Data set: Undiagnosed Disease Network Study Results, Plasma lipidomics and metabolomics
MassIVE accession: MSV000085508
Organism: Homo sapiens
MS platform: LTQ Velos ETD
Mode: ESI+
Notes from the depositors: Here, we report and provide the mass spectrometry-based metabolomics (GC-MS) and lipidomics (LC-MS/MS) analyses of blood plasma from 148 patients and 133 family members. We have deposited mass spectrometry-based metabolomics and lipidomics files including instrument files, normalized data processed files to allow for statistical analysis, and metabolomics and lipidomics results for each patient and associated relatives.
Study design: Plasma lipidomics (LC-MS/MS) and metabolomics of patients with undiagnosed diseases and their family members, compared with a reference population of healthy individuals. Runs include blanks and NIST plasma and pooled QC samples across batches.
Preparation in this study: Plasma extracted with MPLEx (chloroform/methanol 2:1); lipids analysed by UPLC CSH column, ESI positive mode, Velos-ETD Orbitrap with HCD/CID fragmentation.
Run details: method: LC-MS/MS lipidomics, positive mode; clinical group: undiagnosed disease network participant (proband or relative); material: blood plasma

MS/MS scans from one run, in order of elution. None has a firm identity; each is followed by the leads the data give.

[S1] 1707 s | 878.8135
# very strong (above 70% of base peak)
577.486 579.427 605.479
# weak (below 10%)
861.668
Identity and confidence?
Tentative composition C55H108NO6+. Much of the strong signal is not assigned to this ion.

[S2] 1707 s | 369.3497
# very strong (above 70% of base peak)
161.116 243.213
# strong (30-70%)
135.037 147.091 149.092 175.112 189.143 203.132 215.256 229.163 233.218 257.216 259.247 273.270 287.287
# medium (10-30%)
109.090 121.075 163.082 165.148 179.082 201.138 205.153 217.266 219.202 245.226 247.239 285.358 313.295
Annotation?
Composition C27H45+; not identified further. This scan alone may not settle the call. Much of the strong signal is not assigned to this ion.

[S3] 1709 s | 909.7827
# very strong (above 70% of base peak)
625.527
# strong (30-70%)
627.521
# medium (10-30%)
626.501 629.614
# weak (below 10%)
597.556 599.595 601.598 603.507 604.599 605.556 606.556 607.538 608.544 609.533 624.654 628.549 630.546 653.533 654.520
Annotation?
Composition C57H106NaO6+; not identified further. This scan alone may not settle the call.

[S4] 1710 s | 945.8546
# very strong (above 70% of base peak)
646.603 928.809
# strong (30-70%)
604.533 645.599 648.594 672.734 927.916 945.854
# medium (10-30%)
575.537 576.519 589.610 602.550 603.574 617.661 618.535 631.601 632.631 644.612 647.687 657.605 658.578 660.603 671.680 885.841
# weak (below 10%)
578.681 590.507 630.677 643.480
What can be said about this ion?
Tentative composition C59H113N2O6+. This ion alone may not settle the call.

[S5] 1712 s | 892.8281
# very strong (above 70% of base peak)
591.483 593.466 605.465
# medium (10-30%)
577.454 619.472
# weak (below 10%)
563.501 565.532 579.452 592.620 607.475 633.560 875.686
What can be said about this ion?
Composition C56H110NO6+; not identified further. This scan alone may not settle the call. Much of the strong signal is not assigned to this ion.

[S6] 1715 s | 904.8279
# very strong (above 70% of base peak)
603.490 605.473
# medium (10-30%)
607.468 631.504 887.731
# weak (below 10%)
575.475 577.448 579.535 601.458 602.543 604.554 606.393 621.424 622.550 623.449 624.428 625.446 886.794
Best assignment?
Composition C57H110NO6+; not identified further. This scan alone may not settle the call. Much of the strong signal is not assigned to this ion.

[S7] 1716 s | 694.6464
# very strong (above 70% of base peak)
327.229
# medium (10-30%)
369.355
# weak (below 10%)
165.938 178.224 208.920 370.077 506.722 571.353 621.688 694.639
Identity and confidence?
Tentative composition C47H84NO2+.

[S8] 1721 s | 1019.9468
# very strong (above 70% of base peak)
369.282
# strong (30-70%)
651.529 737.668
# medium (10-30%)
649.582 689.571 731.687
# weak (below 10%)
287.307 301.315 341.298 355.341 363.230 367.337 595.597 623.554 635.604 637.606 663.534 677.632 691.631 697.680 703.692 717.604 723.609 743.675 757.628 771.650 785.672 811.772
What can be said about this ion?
Tentative composition C72H123O2+. This scan alone may not settle the call.

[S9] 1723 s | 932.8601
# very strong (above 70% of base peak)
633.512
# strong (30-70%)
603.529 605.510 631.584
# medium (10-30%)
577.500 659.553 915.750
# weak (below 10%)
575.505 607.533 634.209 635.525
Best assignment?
Tentative composition C59H114NO6+. Much of the strong signal is not assigned to this ion.

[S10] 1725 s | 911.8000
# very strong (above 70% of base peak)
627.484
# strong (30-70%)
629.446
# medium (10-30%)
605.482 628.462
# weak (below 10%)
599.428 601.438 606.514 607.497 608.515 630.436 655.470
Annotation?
Composition C57H108NaO6+; not identified further. This ion alone may not settle the call. Much of the strong signal is not assigned to this ion.

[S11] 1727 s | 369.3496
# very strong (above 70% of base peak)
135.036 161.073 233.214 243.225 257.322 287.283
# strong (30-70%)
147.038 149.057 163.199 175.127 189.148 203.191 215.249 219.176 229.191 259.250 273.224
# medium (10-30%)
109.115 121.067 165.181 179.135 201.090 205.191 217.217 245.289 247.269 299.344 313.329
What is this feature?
Composition C27H45+; not identified further. This scan alone may not settle the call. Much of the strong signal is not assigned to this ion.

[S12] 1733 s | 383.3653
# very strong (above 70% of base peak)
383.366 [C28H47+ precursor]
# medium (10-30%)
135.117 [C10H15+] 147.117 [C11H15+] 161.132 [C12H17+]
# weak (below 10%)
95.085 [C7H11+] 97.101 [C7H13+] 109.101 [C8H13+] 121.101 [C9H13+] 123.117 [C9H15+] 133.101 [C10H13+] 137.132 [C10H17+] 149.132 [C11H17+] 163.148 [C12H19+] 175.148 [C13H19+] 177.164 [C13H21+] 189.164 [C14H21+ loss of C14H26] 201.164 [C15H21+ loss of C13H26] 203.179 [C15H23+ loss of C13H24] 215.179 [C16H23+ loss of C12H24] 217.195 [C16H25+ loss of C12H22] 229.195 [C17H25+ loss of C11H22] 243.210 [C18H27+ loss of C10H20] 247.242 [C18H31+ loss of C10H16] 257.226 [C19H29+ loss of C9H18] 273.257 [C20H33+ loss of C8H14] 287.273 [C21H35+ loss of C7H12] 301.289 [C22H37+ loss of C6H10] 313.289 [C23H37+ loss of C5H10]
What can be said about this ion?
Composition C28H47+; not identified further. Likely class: Steroids and steroid derivatives. (p = 1.00).
Possible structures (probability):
  Campesterol, CC(C)C(C)CCC(C)C1CCC2C3CC=C4CC(O)CCC4(C)C3CCC12C as [M+H-H2O]+ 0.30
  6alpha-hydroxycampestanol, CC(C)C(C)CCC(C)C1CCC2C3CC(O)C4CC(O)CCC4(C)C3CCC12C as [M+H-2H2O]+ 0.04
  not listed 0.66

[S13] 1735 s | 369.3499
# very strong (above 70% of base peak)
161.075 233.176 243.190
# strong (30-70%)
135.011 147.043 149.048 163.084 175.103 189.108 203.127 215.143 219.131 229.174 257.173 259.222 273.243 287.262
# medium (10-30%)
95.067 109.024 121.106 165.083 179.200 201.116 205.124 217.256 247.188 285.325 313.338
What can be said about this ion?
Composition C27H45+; not identified further. This scan alone may not settle the call. Much of the strong signal is not assigned to this ion.

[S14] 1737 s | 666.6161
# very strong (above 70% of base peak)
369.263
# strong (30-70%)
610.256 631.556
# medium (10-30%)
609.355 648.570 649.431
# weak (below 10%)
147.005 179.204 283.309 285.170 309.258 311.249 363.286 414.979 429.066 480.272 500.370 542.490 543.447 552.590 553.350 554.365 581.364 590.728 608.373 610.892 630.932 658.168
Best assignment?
Composition C45H80NO2+; not identified further. This scan alone may not settle the call. Much of the strong signal is not assigned to this ion.

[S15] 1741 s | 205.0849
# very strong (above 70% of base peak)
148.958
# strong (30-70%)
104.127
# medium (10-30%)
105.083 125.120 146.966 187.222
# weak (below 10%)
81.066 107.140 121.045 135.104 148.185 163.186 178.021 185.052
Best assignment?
Composition C12H13O3+; not identified further. This scan alone may not settle the call. Much of the strong signal is not assigned to this ion.

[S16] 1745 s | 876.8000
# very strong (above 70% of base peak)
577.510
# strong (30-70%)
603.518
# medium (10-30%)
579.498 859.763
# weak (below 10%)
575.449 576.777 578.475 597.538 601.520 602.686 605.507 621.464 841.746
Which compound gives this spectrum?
Tentative composition C55H106NO6+.

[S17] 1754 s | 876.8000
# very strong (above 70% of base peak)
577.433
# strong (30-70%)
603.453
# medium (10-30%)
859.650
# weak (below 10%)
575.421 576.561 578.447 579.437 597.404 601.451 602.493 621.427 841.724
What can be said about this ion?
Tentative composition C55H106NO6+. Much of the strong signal is not assigned to this ion.

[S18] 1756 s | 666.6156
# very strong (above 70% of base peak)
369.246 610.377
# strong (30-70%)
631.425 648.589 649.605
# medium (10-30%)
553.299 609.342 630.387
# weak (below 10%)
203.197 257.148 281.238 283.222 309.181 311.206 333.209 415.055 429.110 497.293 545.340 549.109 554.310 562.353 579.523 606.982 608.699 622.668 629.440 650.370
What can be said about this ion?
Tentative composition C45H80NO2+. This scan alone may not settle the call. Much of the strong signal is not assigned to this ion.

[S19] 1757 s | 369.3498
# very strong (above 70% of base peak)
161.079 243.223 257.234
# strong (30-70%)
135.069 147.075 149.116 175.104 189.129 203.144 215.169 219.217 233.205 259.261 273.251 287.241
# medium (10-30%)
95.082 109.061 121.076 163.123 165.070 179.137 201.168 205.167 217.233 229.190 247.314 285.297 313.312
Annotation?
Composition C27H45+; not identified further. This scan alone may not settle the call. Much of the strong signal is not assigned to this ion.
